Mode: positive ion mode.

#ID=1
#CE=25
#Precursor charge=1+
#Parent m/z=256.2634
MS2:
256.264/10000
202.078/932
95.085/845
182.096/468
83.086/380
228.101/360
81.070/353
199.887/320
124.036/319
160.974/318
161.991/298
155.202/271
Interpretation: Ion formula probably C16H34NO+. This spectrum alone may not be enough to confirm it. Observed at 16.5 min.

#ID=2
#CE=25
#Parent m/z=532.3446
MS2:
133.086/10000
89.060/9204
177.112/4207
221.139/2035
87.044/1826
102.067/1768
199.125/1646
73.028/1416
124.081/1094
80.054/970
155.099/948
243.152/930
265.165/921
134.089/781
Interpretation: Fragments with one fitting formula: 133.086 C6H13O3+, 89.060 C4H9O2+, 87.044 C4H7O2+, 73.028 C3H5O2+. Possible markers: 133.086 (polyethylene glycol unit), 89.060 (polyethylene glycol unit). The spectrum may be mixed. Observed at 14.5 min.

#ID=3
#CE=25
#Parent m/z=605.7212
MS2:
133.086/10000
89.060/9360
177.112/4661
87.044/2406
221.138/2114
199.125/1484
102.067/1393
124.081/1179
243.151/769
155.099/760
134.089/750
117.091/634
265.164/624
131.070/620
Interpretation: Fragments with one fitting formula: 133.086 C6H13O3+, 131.070 C6H11O3+, 117.091 C6H13O2+, 89.060 C4H9O2+, 87.044 C4H7O2+. Possible markers: 133.086 (polyethylene glycol unit), 89.060 (polyethylene glycol unit). The spectrum may be mixed. Observed at 14.6 min.

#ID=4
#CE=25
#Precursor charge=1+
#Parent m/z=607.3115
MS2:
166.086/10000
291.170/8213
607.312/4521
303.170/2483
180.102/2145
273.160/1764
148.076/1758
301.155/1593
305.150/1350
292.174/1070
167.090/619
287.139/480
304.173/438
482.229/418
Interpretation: C33H43N4O7+; most likely C33H42N4O7 as [M+H]+. No structure assigned. Likely class: Tetrapyrroles and derivatives. Observed at 16.2 min.
Fragment ions: 148.076 = C9H10NO+; 166.086 = C9H12NO2+; 180.102 = C10H14NO2+; 273.160 = C16H21N2O2+; 287.139 = C16H19N2O3+; 291.170 = C16H23N2O3+; 301.155 = C17H21N2O3+; 303.170 = C17H23N2O3+; 305.150 = C16H21N2O4+; 482.229 = C26H32N3O6+; 607.312 = precursor

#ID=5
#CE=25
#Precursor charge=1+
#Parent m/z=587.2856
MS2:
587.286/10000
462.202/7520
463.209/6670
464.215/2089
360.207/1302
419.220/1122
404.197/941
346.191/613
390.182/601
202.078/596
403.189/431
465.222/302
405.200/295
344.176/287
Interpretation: C33H39N4O6+; most likely C33H38N4O6 as [M+H]+. No structure assigned. Likely class: Tetrapyrroles and derivatives. Observed at 15.3 min.
Fragment ions: 346.191 = C22H24N3O+; 360.207 = C23H26N3O+; 390.182 = C23H24N3O3+; 404.197 = C24H26N3O3+; 462.202 = C26H28N3O5+; 463.209 = C26H29N3O5+•; 587.286 = precursor
Ranked candidates for C33H38N4O6 [M+H]+: C=CC1=C(C)C(=O)NC1=CC1=NC(=Cc2[nH]c(CC3NC(=O)C(CC)=C3C)c(C)c2CCC(=O)O)C(CCC(=O)O)=C1C (in silico) 0.12; something else 0.88

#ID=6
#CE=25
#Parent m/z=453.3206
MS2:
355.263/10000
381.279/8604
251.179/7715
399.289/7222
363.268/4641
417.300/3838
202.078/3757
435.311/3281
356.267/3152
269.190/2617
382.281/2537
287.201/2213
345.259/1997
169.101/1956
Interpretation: Ion formula probably C26H45O6+. Likely class: Steroids and steroid derivatives. Observed at 15.2 min.
Fragment ions: 169.101 = C13H13+; 355.263 = C24H35O2+; 363.268 = C26H35O+; 381.279 = C26H37O2+; 399.289 = C26H39O3+; 417.300 = C26H41O4+; 435.311 = C26H43O5+

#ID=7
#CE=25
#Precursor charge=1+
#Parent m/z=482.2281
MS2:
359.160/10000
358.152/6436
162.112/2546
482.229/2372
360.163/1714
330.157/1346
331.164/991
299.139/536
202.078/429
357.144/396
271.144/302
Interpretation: C26H32N3O6+; most likely C26H31N3O6 as [M+H]+. No structure assigned. Likely class: Tetrapyrroles and derivatives. Observed at 15.4 min.
Fragment ions: 162.112 = C7H16NO3+; 299.139 = C17H19N2O3+; 330.157 = C18H22N2O4+•; 331.164 = C18H23N2O4+; 358.152 = C19H22N2O5+•; 359.160 = C19H23N2O5+; 482.229 = precursor

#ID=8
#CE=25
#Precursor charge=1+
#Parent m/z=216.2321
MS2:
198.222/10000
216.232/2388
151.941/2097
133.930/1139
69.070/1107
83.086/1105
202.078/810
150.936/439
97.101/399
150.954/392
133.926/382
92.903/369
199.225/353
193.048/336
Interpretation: Ion formula probably C13H30NO+. This spectrum alone may not be enough to confirm it. Observed at 14.8 min.
Fragment ions: 69.070 = C5H9+; 83.086 = C6H11+; 198.222 = C13H28N+; 216.232 = precursor

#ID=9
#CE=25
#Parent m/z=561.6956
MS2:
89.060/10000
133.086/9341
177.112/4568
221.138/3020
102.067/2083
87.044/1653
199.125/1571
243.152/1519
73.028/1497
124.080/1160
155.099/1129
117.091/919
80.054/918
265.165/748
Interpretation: Fragments with one fitting formula: 133.086 C6H13O3+, 117.091 C6H13O2+, 89.060 C4H9O2+, 87.044 C4H7O2+, 73.028 C3H5O2+. Possible markers: 133.086 (polyethylene glycol unit), 89.060 (polyethylene glycol unit). The spectrum may be mixed. Observed at 14.5 min.

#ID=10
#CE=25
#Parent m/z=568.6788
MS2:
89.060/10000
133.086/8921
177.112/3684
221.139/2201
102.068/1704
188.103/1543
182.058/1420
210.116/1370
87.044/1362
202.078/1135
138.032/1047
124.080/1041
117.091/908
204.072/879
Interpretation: Fragments with one fitting formula: 133.086 C6H13O3+, 117.091 C6H13O2+, 89.060 C4H9O2+, 87.044 C4H7O2+. Possible markers: 133.086 (polyethylene glycol unit), 89.060 (polyethylene glycol unit). The spectrum may be mixed. Observed at 14.6 min.

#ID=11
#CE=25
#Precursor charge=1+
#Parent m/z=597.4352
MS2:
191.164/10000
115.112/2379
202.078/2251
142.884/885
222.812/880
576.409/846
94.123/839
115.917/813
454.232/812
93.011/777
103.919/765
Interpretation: Candidate ion formulas, none certain: C34H61O8+ 0.55. If right, neutral C34H60O8, [M+H]+. Assuming C34H61O8+: main product ions: 191.164 C10H23O3+, 115.112 C7H15O+. Observed at 16.7 min.

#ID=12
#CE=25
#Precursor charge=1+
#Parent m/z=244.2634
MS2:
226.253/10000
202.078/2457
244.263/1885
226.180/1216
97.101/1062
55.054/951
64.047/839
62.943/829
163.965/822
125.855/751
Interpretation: C15H34NO+; most likely C15H33NO as [M+H]+. No structure assigned. Observed at 15.9 min.
Fragment ions: 55.054 = C4H7+; 97.101 = C7H13+; 226.253 = C15H32N+; 244.263 = precursor
Ranked candidates for C15H33NO [M+H]+: 4-amino-2-methyltetradecan-5-ol, CCCCCCCCCC(O)C(N)CC(C)C 0.11; 4-amino-3-methyltetradecan-5-ol, CCCCCCCCCC(O)C(N)C(C)CC 0.07; something else 0.82

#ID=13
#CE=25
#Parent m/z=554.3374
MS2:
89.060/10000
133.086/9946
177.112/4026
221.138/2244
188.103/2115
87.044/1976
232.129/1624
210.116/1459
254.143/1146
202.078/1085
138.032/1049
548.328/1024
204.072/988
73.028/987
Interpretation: Fragments with one fitting formula: 133.086 C6H13O3+, 89.060 C4H9O2+, 87.044 C4H7O2+, 73.028 C3H5O2+. Possible markers: 133.086 (polyethylene glycol unit), 89.060 (polyethylene glycol unit). The spectrum may be mixed. Observed at 14.5 min.

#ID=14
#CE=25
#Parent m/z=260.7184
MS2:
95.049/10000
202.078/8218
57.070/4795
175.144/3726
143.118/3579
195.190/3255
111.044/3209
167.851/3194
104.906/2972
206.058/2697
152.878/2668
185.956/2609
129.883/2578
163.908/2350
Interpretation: Fragments with one fitting formula: 57.070 C4H9+. The spectrum may be mixed. Observed at 16.3 min.

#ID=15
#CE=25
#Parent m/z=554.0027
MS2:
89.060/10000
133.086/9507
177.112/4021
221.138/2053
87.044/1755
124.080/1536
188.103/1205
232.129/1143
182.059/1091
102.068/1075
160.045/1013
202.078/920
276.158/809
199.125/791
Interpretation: Fragments with one fitting formula: 133.086 C6H13O3+, 89.060 C4H9O2+, 87.044 C4H7O2+. Possible markers: 133.086 (polyethylene glycol unit), 89.060 (polyethylene glycol unit). The spectrum may be mixed. Observed at 14.5 min.

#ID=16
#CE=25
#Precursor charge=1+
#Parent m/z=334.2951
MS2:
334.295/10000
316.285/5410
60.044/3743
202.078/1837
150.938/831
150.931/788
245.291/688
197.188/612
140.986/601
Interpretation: Ion formula probably C18H40NO4+. Observed at 15.7 min.
Fragment ions: 60.044 = C2H6NO+; 316.285 = C18H38NO3+; 334.295 = precursor

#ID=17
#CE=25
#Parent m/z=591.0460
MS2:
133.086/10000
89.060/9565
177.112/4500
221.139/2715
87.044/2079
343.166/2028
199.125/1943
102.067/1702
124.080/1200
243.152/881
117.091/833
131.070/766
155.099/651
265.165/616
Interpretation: Fragments with one fitting formula: 133.086 C6H13O3+, 131.070 C6H11O3+, 117.091 C6H13O2+, 89.060 C4H9O2+, 87.044 C4H7O2+. Possible markers: 133.086 (polyethylene glycol unit), 89.060 (polyethylene glycol unit). The spectrum may be mixed. Observed at 14.6 min.

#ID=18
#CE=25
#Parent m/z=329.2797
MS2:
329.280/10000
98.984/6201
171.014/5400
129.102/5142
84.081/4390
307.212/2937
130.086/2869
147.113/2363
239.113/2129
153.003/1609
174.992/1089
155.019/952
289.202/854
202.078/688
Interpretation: C18H37N2O3+; most likely C18H36N2O3 as [M+H]+. No structure assigned. Observed at 14.9 min.

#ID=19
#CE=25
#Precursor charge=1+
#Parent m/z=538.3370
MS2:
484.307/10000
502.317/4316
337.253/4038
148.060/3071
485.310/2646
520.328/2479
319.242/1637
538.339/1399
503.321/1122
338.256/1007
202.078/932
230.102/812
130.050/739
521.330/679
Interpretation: Likely Glu-CA, CC(CCC(=O)NC(CCC(=O)O)C(=O)O)C1CCC2C3C(O)CC4CC(O)CCC4(C)C3CC(O)C12C or a close isomer (C29H47NO8, [M+H]+). Likely class: Steroids and steroid derivatives. This scan alone may not settle the call. Observed at 16.1 min.
Fragment ions: 130.050 = C5H8NO3+; 148.060 = C5H10NO4+; 230.102 = C10H16NO5+; 484.307 = C29H42NO5+; 502.317 = C29H44NO6+; 520.328 = C29H46NO7+; 538.339 = precursor
Ranked candidates for C29H47NO8 [M+H]+: Glu-CA, CC(CCC(=O)NC(CCC(=O)O)C(=O)O)C1CCC2C3C(O)CC4CC(O)CCC4(C)C3CC(O)C12C 0.18; something else 0.82

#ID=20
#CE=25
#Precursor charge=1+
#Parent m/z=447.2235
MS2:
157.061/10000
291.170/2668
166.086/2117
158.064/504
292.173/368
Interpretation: Candidate ion formulas, none certain: C22H31N4O6+ 0.61. If right, neutral C22H30N4O6, [M+H]+. Assuming C22H31N4O6+: fragments: 291.170 C16H23N2O3+, 166.086 C9H12NO2+, 157.061 C6H9N2O3+. Observed at 14.9 min.

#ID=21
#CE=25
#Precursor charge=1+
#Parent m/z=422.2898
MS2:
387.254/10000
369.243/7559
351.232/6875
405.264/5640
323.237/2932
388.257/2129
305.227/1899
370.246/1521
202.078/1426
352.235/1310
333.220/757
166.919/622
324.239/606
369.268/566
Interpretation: [M+NH4]+ of C24H36O5; a weak lead is 3a-7,12-diketo-cholanic-acid, CC(CCC(=O)O)C1CCC2C3C(=O)CC4CC(O)CCC4(C)C3CC(=O)C12C or something close to it. Observed at 16.2 min.
Fragment ions: 305.227 = C23H29+; 323.237 = C23H31O+; 333.220 = C24H29O+; 351.232 = C24H31O2+; 369.243 = C24H33O3+; 387.254 = C24H35O4+; 405.264 = C24H37O5+
Ranked candidates for C24H36O5 [M+NH4]+: 3a-7,12-diketo-cholanic-acid, CC(CCC(=O)O)C1CCC2C3C(=O)CC4CC(O)CCC4(C)C3CC(=O)C12C 0.22; something else 0.78

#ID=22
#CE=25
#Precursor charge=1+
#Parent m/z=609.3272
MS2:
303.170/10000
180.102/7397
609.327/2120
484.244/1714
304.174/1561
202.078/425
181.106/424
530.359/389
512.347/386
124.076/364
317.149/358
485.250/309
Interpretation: C33H45N4O7+; most likely C33H44N4O7 as [M+H]+. No structure assigned. Likely class: Tetrapyrroles and derivatives. This scan alone may not settle the call. Observed at 15.4 min.
Fragment ions: 180.102 = C10H14NO2+; 303.170 = C17H23N2O3+; 484.244 = C26H34N3O6+; 609.327 = precursor
Ranked candidates for C33H44N4O7 [M+H]+: CCC1=C(C)C(Cc2[nH]c(Cc3[nH]c(CC4NC(=O)C(C)=C4CCO)c(C)c3CCC(=O)O)c(CCC(=O)O)c2C)NC1=O 0.25; CC=C1C(=O)NC(Cc2[nH]c(Cc3[nH]c(=CC4NC(=O)C(C)C4CC)c(=CO)c3CCC(=O)O)c(CCC(=O)O)c2C)C1C 0.03; CCC1C(=O)NC(Cc2[nH]c(Cc3[nH]c(C=C4NC(=O)C(C)C4CC)c(C)c3CCC(=O)O)c(CCC(=O)O)c2C)C1=CO 0.03; something else 0.69

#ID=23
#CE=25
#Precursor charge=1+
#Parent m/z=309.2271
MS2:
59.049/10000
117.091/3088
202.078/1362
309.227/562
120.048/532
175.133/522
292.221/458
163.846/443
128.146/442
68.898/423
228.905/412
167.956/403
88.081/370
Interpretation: Ion formula probably C15H33O6+. This spectrum alone may not be enough to confirm it. Observed at 14.4 min.
Fragment ions: 59.049 = C3H7O+; 117.091 = C6H13O2+; 175.133 = C9H19O3+; 309.227 = precursor

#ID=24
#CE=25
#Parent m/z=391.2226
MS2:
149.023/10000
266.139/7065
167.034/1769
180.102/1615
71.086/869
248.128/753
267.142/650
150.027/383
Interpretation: Ion formula probably C21H31N2O5+. This spectrum alone may not be enough to confirm it. The spectrum may be mixed. Observed at 15.0 min.
Fragment ions: 71.086 = C5H11+; 149.023 = C8H5O3+; 167.034 = C8H7O4+; 180.102 = C10H14NO2+; 248.128 = C14H18NO3+; 266.139 = C14H20NO4+

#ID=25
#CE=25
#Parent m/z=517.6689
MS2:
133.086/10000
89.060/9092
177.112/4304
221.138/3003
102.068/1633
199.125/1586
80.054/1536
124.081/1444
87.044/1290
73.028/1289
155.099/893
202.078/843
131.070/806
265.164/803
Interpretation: Fragments with one fitting formula: 133.086 C6H13O3+, 131.070 C6H11O3+, 89.060 C4H9O2+, 87.044 C4H7O2+, 73.028 C3H5O2+. Possible markers: 133.086 (polyethylene glycol unit), 89.060 (polyethylene glycol unit). The spectrum may be mixed. Observed at 14.4 min.

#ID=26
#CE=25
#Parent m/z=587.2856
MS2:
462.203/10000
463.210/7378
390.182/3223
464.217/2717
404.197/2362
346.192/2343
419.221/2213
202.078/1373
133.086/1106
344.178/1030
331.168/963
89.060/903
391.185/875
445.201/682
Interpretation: C33H39N4O6+; most likely C33H38N4O6 as [M+H]+. No structure assigned. Likely class: Tetrapyrroles and derivatives. Observed at 14.9 min.
Fragment ions: 344.178 = C24H24O2+•; 346.192 = C22H24N3O+; 390.182 = C23H24N3O3+; 404.197 = C24H26N3O3+; 419.221 = C27H31O4+; 445.201 = C28H29O5+; 462.203 = C26H28N3O5+; 464.217 = C26H30N3O5+
Ranked candidates for C33H38N4O6 [M+H]+: C=CC1=C(C)C(=O)NC1=CC1=NC(=Cc2[nH]c(CC3NC(=O)C(CC)=C3C)c(C)c2CCC(=O)O)C(CCC(=O)O)=C1C (in silico) 0.12; something else 0.88

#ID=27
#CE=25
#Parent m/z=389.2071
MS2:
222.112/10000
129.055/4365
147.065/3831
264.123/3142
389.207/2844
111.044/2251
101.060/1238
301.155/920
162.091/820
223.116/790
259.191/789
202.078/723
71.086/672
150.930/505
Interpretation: Candidate ion formulas, none certain: C21H29N2O5+ 0.74. If right, neutral C21H28N2O5, [M+H]+. Assuming C21H29N2O5+: main product ions: 301.155 C17H21N2O3+, 264.123 C14H18NO4+, 222.112 C12H16NO3+, 162.091 C10H12NO+, 147.065 C6H11O4+, 129.055 C6H9O3+, 111.044 C6H7O2+, 101.060 C5H9O2+, 71.086 C5H11+. Observed at 14.5 min.

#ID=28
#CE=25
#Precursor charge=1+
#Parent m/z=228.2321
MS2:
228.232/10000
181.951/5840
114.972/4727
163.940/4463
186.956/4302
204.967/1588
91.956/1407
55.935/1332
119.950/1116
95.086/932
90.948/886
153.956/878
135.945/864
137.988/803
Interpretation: Ion formula probably C14H30NO+. This spectrum alone may not be enough to confirm it. Much of the strong signal is not assigned to this ion. Observed at 15.5 min.

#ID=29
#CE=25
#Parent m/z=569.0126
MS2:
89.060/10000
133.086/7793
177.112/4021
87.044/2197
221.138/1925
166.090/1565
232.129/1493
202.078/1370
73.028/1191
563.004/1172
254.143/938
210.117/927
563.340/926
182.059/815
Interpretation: Fragments with one fitting formula: 133.086 C6H13O3+, 89.060 C4H9O2+, 87.044 C4H7O2+, 73.028 C3H5O2+. Possible markers: 133.086 (polyethylene glycol unit), 89.060 (polyethylene glycol unit). The spectrum may be mixed. Observed at 14.6 min.

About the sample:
Sample origin: Homo sapiens
MS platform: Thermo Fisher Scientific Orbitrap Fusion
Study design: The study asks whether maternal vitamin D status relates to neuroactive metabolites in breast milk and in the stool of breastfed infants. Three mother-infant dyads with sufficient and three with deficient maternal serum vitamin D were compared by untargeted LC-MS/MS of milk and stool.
Material: infant stool
Clinical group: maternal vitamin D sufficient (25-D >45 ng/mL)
Extract: methanol
Sample metadata: vitamin d status: High; chromatography: Reversed phase; Phenomenex Luna C18 (100 mm x 1 mm, 3-micron, 100 angstrom Pore)
Project: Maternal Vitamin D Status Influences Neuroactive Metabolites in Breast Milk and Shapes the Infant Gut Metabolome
